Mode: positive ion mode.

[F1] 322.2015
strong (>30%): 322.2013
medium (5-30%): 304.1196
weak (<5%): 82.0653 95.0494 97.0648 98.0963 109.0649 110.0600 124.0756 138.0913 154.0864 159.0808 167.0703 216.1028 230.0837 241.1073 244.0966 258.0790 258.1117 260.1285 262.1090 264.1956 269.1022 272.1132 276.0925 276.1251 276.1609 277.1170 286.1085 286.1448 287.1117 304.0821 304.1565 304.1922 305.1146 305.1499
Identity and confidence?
Ion formula probably C18H28NO4+. Elutes at 3.5 min.

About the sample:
Source given for the study: environmental samples
Instrument: Q Exactive
Study design: Marine dissolved organic matter was extracted from seawater at Ocean Station Papa during the EXPORTS 2018 cruise. Dark bioassay incubations were sampled at initial and stationary phases to track changes in organic matter composition and bacterioplankton. The design compares initial and final time points within incubation experiments.
Extract: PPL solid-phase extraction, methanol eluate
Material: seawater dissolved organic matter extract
Setting: dark incubation experiment
Dataset: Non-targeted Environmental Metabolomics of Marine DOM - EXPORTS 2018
